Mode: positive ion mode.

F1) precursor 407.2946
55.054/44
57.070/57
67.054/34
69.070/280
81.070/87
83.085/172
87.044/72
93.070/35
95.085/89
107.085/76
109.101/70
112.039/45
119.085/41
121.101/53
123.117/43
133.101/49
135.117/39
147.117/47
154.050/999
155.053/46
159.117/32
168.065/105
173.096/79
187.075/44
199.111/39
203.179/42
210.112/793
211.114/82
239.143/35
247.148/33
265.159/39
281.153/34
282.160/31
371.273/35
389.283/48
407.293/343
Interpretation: C28H39O2+; most likely C28H38O2 as [M+H]+. No structure assigned. Much of the strong signal is not assigned to this ion. tR 530 s.

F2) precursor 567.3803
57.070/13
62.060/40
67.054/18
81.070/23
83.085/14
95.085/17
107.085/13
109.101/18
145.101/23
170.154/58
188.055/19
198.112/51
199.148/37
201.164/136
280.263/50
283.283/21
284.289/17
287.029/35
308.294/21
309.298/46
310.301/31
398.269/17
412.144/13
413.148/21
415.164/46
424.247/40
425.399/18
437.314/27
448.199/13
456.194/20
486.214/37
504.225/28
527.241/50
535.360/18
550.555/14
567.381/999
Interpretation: C29H56N2NaO5S+; most likely C29H56N2O5S as [M+Na]+. No structure assigned. Another ion of the same compound would help confirm this. tR 535 s.
Annotated peaks: 57.070 C4H9+; 62.060 C2H8NO+; 67.054 C5H7+; 81.070 C6H9+; 83.085 C6H11+; 95.085 C7H11+; 107.085 C8H11+; 109.101 C8H13+; 145.101 C11H13+; 170.154 C10H20NO+; 188.055 C7H10NO5+; 198.112 C10H16NO3+; 199.148 C15H19+; 201.164 C15H21+; 280.263 C18H34NO+; 308.294 C20H38NO+; 398.269 C20H41NNaO3S+ loss of C9H15NO2; 424.247 C21H39NNaO4S+ loss of C8H17NO; 425.399 C27H53O3+ loss of C2H3N2NaO2S; 567.381 C29H56N2NaO5S+ (precursor)

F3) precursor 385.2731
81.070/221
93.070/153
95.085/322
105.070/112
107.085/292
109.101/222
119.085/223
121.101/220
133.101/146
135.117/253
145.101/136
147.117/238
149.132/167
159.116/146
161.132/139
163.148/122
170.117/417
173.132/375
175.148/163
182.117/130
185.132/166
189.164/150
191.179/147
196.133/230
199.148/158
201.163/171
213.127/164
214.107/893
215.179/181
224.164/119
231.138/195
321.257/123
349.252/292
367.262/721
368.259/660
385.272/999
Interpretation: Ion formula C25H37O3+; adduct and structure open. tR 531 s.
Annotated peaks: 81.070 C6H9+; 93.070 C7H9+; 95.085 C7H11+; 105.070 C8H9+; 107.085 C8H11+; 109.101 C8H13+; 119.085 C9H11+; 133.101 C10H13+; 135.117 C10H15+; 145.101 C11H13+; 147.117 C11H15+; 149.132 C11H17+; 159.116 C12H15+; 161.132 C12H17+; 163.148 C12H19+; 173.132 C13H17+; 175.148 C13H19+; 185.132 C14H17+; 189.164 C14H21+ loss of C11H16O3; 191.179 C14H23+ loss of C11H14O3; 199.148 C15H19+ loss of C10H18O3; 201.163 C15H21+ loss of C10H16O3; 213.127 C15H17O+ loss of C10H20O2; 215.179 C16H23+ loss of C9H14O3; 231.138 C15H19O2+ loss of C10H18O; 321.257 C24H33+ loss of CH2O2 + H2O; 349.252 C25H33O+ loss of 2 H2O; 367.262 C25H35O2+ loss of H2O; 385.272 C25H37O3+ (precursor)

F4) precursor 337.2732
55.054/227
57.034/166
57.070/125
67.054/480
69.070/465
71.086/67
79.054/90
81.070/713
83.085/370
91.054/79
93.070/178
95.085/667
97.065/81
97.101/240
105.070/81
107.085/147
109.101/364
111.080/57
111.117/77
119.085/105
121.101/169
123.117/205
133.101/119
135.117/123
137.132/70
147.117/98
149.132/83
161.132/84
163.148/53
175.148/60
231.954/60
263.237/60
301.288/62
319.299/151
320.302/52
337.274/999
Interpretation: Tentatively the lipid MG 18:2 (C21H38O4, [M+H-H2O]+). tR 532 s.
Annotated peaks: 55.054 C4H7+; 57.034 C3H5O+; 57.070 C4H9+; 67.054 C5H7+; 69.070 C5H9+; 71.086 C5H11+; 79.054 C6H7+; 81.070 C6H9+; 83.085 C6H11+; 91.054 C7H7+; 93.070 C7H9+; 95.085 C7H11+; 97.065 C6H9O+; 97.101 C7H13+; 105.070 C8H9+; 107.085 C8H11+; 109.101 C8H13+; 111.080 C7H11O+; 111.117 C8H15+; 119.085 C9H11+; 123.117 C9H15+; 133.101 C10H13+; 135.117 C10H15+; 137.132 C10H17+; 147.117 C11H15+ loss of C10H22O3; 149.132 C11H17+ loss of C10H20O3; 161.132 C12H17+ loss of C9H20O3; 163.148 C12H19+ loss of C9H18O3; 175.148 C13H19+ loss of C8H18O3; 263.237 C18H31O+ loss of C3H6O2; 337.274 C21H37O3+ (precursor)

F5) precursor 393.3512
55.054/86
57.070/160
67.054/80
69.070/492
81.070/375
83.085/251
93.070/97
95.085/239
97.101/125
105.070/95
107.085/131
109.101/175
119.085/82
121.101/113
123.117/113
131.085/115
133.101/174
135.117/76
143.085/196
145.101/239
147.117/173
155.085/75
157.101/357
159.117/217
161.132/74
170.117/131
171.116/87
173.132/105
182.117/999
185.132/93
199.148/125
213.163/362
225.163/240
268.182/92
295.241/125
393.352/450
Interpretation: Ion formula probably C29H45+. tR 530 s.
Annotated peaks: 55.054 C4H7+; 57.070 C4H9+; 67.054 C5H7+; 69.070 C5H9+; 81.070 C6H9+; 83.085 C6H11+; 93.070 C7H9+; 95.085 C7H11+; 97.101 C7H13+; 105.070 C8H9+; 107.085 C8H11+; 109.101 C8H13+; 119.085 C9H11+; 123.117 C9H15+; 131.085 C10H11+; 133.101 C10H13+; 135.117 C10H15+; 143.085 C11H11+; 145.101 C11H13+; 147.117 C11H15+; 155.085 C12H11+; 157.101 C12H13+; 159.117 C12H15+; 161.132 C12H17+; 171.116 C13H15+; 173.132 C13H17+; 185.132 C14H17+; 199.148 C15H19+ loss of C14H26; 213.163 C16H21+ loss of C13H24; 225.163 C17H21+ loss of C12H24; 295.241 C22H31+ loss of C7H14; 393.352 C29H45+ (precursor)

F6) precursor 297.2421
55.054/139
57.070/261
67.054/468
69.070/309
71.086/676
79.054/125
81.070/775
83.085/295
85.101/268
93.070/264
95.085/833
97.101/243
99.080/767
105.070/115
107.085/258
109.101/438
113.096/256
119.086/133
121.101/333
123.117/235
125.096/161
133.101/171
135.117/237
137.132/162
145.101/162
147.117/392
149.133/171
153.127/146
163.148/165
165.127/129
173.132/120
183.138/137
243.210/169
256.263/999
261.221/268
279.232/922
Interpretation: Ion formula C18H33O3+; adduct and structure open. tR 533 s.
Annotated peaks: 55.054 C4H7+; 57.070 C4H9+; 67.054 C5H7+; 69.070 C5H9+; 71.086 C5H11+; 79.054 C6H7+; 81.070 C6H9+; 83.085 C6H11+; 85.101 C6H13+; 93.070 C7H9+; 95.085 C7H11+; 97.101 C7H13+; 99.080 C6H11O+ loss of C12H22O2; 105.070 C8H9+ loss of C10H24O3; 107.085 C8H11+ loss of C10H22O3; 109.101 C8H13+ loss of C10H20O3; 113.096 C7H13O+ loss of C11H20O2; 119.086 C9H11+ loss of C9H22O3; 123.117 C9H15+ loss of C9H18O3; 125.096 C8H13O+ loss of C10H20O2; 133.101 C10H13+ loss of C8H20O3; 135.117 C10H15+ loss of C8H18O3; 137.132 C10H17+ loss of C8H16O3; 145.101 C11H13+ loss of C7H20O3; 147.117 C11H15+ loss of C7H18O3; 149.133 C11H17+ loss of C7H16O3; 153.127 C10H17O+ loss of C8H16O2; 163.148 C12H19+ loss of C6H14O3; 165.127 C11H17O+ loss of C7H16O2; 183.138 C11H19O2+ loss of C7H14O; 243.210 C18H27+ loss of 3 H2O; 261.221 C18H29O+ loss of 2 H2O; 279.232 C18H31O2+ loss of H2O

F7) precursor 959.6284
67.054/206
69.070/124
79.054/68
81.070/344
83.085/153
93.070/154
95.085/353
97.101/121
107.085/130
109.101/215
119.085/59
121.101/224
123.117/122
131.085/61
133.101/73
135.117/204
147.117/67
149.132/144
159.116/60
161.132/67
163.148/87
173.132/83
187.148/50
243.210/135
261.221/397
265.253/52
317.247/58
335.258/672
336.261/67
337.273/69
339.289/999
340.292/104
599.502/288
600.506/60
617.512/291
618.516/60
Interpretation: Low-mass fragments fit 173.132 C13H17+, 163.148 C12H19+, 161.132 C12H17+, 159.116 C12H15+, 149.132 C11H17+, 147.117 C11H15+, 135.117 C10H15+, 133.101 C10H13+, 131.085 C10H11+, 123.117 C9H15+, 119.085 C9H11+, 109.101 C8H13+, 107.085 C8H11+, 97.101 C7H13+, 95.085 C7H11+, 93.070 C7H9+, 83.085 C6H11+, 81.070 C6H9+, 79.054 C6H7+, 69.070 C5H9+, 67.054 C5H7+. tR 531 s.

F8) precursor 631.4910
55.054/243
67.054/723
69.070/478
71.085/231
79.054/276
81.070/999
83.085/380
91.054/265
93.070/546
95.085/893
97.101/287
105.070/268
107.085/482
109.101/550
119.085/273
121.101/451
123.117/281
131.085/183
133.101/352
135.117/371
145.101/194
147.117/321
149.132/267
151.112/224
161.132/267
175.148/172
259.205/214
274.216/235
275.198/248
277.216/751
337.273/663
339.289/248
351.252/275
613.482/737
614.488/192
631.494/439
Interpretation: Ion formula probably C39H67O6+. tR 534 s.
Annotated peaks: 55.054 C4H7+; 67.054 C5H7+; 69.070 C5H9+; 71.085 C5H11+; 79.054 C6H7+; 81.070 C6H9+; 83.085 C6H11+; 91.054 C7H7+; 93.070 C7H9+; 95.085 C7H11+; 97.101 C7H13+; 105.070 C8H9+; 107.085 C8H11+; 109.101 C8H13+; 119.085 C9H11+; 123.117 C9H15+; 131.085 C10H11+; 133.101 C10H13+; 135.117 C10H15+; 145.101 C11H13+; 147.117 C11H15+; 149.132 C11H17+; 151.112 C10H15O+; 161.132 C12H17+; 175.148 C13H19+; 259.205 C18H27O+; 277.216 C18H29O2+; 337.273 C21H37O3+; 339.289 C21H39O3+; 351.252 C21H35O4+; 613.482 C39H65O5+ loss of H2O; 614.488 C39H66O5+•; 631.494 C39H67O6+ (precursor)

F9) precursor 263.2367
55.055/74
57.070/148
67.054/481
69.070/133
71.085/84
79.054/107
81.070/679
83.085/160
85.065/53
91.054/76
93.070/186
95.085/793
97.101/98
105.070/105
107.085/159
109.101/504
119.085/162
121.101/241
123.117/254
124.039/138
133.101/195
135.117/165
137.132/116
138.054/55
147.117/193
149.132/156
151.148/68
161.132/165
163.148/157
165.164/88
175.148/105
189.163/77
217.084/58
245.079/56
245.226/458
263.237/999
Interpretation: Ion formula C18H31O+; adduct and structure open. Likely class: Fatty Acyls. tR 534 s.
Annotated peaks: 55.055 C4H7+; 57.070 C4H9+; 67.054 C5H7+ loss of C13H24O; 69.070 C5H9+ loss of C13H22O; 71.085 C5H11+ loss of C13H20O; 79.054 C6H7+ loss of C12H24O; 81.070 C6H9+ loss of C12H22O; 83.085 C6H11+ loss of C12H20O; 85.065 C5H9O+ loss of C13H22; 91.054 C7H7+ loss of C11H24O; 93.070 C7H9+ loss of C11H22O; 95.085 C7H11+ loss of C11H20O; 97.101 C7H13+ loss of C11H18O; 105.070 C8H9+ loss of C10H22O; 107.085 C8H11+ loss of C10H20O; 109.101 C8H13+ loss of C10H18O; 119.085 C9H11+ loss of C9H20O; 123.117 C9H15+ loss of C9H16O; 133.101 C10H13+ loss of C8H18O; 135.117 C10H15+ loss of C8H16O; 137.132 C10H17+ loss of C8H14O; 147.117 C11H15+ loss of C7H16O; 149.132 C11H17+ loss of C7H14O; 151.148 C11H19+ loss of C7H12O; 161.132 C12H17+ loss of C6H14O; 163.148 C12H19+ loss of C6H12O; 165.164 C12H21+ loss of C6H10O; 175.148 C13H19+ loss of C5H12O; 189.163 C14H21+ loss of C4H10O; 245.226 C18H29+ loss of H2O; 263.237 C18H31O+ (precursor)

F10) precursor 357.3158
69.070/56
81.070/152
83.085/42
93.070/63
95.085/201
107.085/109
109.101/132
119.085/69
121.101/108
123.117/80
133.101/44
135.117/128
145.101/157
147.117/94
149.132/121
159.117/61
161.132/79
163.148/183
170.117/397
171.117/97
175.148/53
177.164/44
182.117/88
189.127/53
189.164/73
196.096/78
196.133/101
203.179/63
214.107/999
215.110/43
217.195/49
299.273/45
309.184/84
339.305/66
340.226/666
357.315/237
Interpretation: Ion formula probably C25H41O+. This scan alone may not settle the call. Much of the strong signal is not assigned to this ion. tR 540 s.

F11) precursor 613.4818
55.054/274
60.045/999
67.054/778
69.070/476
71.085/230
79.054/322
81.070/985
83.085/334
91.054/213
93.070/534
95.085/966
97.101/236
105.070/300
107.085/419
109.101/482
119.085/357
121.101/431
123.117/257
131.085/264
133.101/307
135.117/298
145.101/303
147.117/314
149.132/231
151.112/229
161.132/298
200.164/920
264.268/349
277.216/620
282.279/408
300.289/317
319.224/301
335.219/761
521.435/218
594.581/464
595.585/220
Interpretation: Ion formula C39H65O5+; adduct and structure open. tR 531 s.
Annotated peaks: 55.054 C4H7+; 67.054 C5H7+; 69.070 C5H9+; 71.085 C5H11+; 79.054 C6H7+; 81.070 C6H9+; 83.085 C6H11+; 91.054 C7H7+; 93.070 C7H9+; 95.085 C7H11+; 97.101 C7H13+; 105.070 C8H9+; 107.085 C8H11+; 109.101 C8H13+; 119.085 C9H11+; 123.117 C9H15+; 131.085 C10H11+; 133.101 C10H13+; 135.117 C10H15+; 145.101 C11H13+; 147.117 C11H15+; 149.132 C11H17+; 151.112 C10H15O+; 161.132 C12H17+; 277.216 C18H29O2+; 521.435 C36H57O2+ loss of C3H8O3

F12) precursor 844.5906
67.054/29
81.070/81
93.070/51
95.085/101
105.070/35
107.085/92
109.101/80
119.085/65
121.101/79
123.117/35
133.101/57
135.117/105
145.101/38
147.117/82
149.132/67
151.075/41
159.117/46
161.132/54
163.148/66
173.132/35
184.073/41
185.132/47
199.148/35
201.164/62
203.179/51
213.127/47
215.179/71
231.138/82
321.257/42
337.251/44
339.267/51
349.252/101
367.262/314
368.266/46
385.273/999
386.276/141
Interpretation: Ion formula probably C46H89KNNaO6P+. Another ion of the same compound would help confirm this. tR 531 s.
Annotated peaks: 81.070 C6H9+; 93.070 C7H9+; 95.085 C7H11+; 107.085 C8H11+; 109.101 C8H13+; 119.085 C9H11+; 133.101 C10H13+; 135.117 C10H15+; 147.117 C11H15+; 149.132 C11H17+; 151.075 C9H11O2+; 159.117 C12H15+; 161.132 C12H17+; 163.148 C12H19+; 185.132 C14H17+; 201.164 C15H21+; 203.179 C15H23+; 213.127 C15H17O+; 215.179 C16H23+; 231.138 C15H19O2+; 321.257 C24H33+; 337.251 C24H33O+; 339.267 C24H35O+; 349.252 C25H33O+; 367.262 C25H35O2+; 385.273 C25H37O3+

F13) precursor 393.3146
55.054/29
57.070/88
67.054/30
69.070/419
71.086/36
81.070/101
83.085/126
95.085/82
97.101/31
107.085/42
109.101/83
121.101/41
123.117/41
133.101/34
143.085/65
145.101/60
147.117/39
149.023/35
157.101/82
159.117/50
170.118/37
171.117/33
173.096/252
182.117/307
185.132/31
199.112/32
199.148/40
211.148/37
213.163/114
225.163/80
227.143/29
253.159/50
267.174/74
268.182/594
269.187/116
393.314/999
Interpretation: [M+H]+ of C28H40O; best candidate, uncertain: Ergosta-4,6,8(14),22-tetraen-3-one, CC(C)C(C)C=CC(C)C1CCC2=C3C=CC4=CC(=O)CCC4(C)C3CCC21C. tR 533 s.
Structure candidates for C28H40O [M+H]+, most likely first: Ergosta-4,6,8(14),22-tetraen-3-one, CC(C)C(C)C=CC(C)C1CCC2=C3C=CC4=CC(=O)CCC4(C)C3CCC21C (0.64); none of these (0.36)
Annotated peaks: 55.054 C4H7+; 57.070 C4H9+; 67.054 C5H7+; 69.070 C5H9+; 71.086 C5H11+; 81.070 C6H9+; 83.085 C6H11+; 95.085 C7H11+; 97.101 C7H13+; 107.085 C8H11+; 109.101 C8H13+; 123.117 C9H15+; 133.101 C10H13+; 143.085 C11H11+; 145.101 C11H13+; 147.117 C11H15+; 157.101 C12H13+; 159.117 C12H15+; 171.117 C13H15+; 173.096 C12H13O+; 185.132 C14H17+; 199.112 C14H15O+ loss of C14H26; 199.148 C15H19+ loss of C13H22O; 211.148 C16H19+ loss of C12H22O; 213.163 C16H21+ loss of C12H20O; 225.163 C17H21+ loss of C11H20O; 227.143 C16H19O+ loss of C12H22; 253.159 C18H21O+ loss of C10H20; 267.174 C19H23O+ loss of C9H18; 268.182 C19H24O+•; 393.314 C28H41O+ (precursor)

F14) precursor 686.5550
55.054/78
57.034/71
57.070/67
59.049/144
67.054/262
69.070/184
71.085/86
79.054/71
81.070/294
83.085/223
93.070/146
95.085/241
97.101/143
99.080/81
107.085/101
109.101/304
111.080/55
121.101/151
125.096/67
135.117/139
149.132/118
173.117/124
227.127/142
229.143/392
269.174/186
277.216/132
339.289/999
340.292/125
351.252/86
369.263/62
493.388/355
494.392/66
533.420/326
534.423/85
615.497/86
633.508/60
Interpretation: Ion formula probably C39H76NO8+. tR 539 s.
Annotated peaks: 55.054 C4H7+; 57.034 C3H5O+; 57.070 C4H9+; 59.049 C3H7O+; 67.054 C5H7+; 69.070 C5H9+; 71.085 C5H11+; 79.054 C6H7+; 81.070 C6H9+; 83.085 C6H11+; 93.070 C7H9+; 95.085 C7H11+; 97.101 C7H13+; 99.080 C6H11O+; 107.085 C8H11+; 109.101 C8H13+; 111.080 C7H11O+; 125.096 C8H13O+; 135.117 C10H15+; 149.132 C11H17+; 173.117 C9H17O3+; 227.127 C12H19O4+; 229.143 C12H21O4+; 269.174 C15H25O4+; 277.216 C18H29O2+; 339.289 C21H39O3+; 351.252 C21H35O4+; 369.263 C21H37O5+; 615.497 C39H67O5+ loss of H9NO3; 633.508 C39H69O6+ loss of 2 H2O + NH3

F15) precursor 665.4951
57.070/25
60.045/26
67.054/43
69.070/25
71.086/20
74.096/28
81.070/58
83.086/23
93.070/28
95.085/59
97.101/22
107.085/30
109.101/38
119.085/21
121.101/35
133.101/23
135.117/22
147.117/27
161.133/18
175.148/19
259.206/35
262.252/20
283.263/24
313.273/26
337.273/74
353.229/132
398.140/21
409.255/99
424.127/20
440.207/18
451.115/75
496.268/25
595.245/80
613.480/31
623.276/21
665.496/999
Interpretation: Ion formula probably C37H70NaO8+. tR 537 s.
Annotated peaks: 57.070 C4H9+; 67.054 C5H7+; 69.070 C5H9+; 71.086 C5H11+; 81.070 C6H9+; 83.086 C6H11+; 93.070 C7H9+; 95.085 C7H11+; 97.101 C7H13+; 107.085 C8H11+; 109.101 C8H13+; 119.085 C9H11+; 133.101 C10H13+; 135.117 C10H15+; 147.117 C11H15+; 161.133 C12H17+; 175.148 C13H19+; 259.206 C18H27O+; 283.263 C18H35O2+; 313.273 C19H37O3+; 337.273 C21H37O3+; 353.229 C18H34NaO5+; 409.255 C21H38NaO6+; 665.496 C37H70NaO8+ (precursor)

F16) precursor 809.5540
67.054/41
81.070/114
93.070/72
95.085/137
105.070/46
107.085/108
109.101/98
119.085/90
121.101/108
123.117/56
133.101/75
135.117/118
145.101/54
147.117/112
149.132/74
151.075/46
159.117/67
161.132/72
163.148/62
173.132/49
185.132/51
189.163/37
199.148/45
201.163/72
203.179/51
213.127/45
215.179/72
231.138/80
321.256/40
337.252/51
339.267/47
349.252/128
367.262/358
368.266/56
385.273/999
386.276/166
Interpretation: Low-mass fragments fit 163.148 C12H19+, 161.132 C12H17+, 159.117 C12H15+, 149.132 C11H17+, 147.117 C11H15+, 145.101 C11H13+, 135.117 C10H15+, 133.101 C10H13+, 123.117 C9H15+, 119.085 C9H11+, 109.101 C8H13+, 107.085 C8H11+, 95.085 C7H11+, 93.070 C7H9+, 81.070 C6H9+. tR 531 s.

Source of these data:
Species: Alternaria
Acquired on: Q Exactive
Sample: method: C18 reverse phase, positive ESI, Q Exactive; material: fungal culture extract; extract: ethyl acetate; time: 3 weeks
Dataset: Chemical and Genetic Fungal Diversity
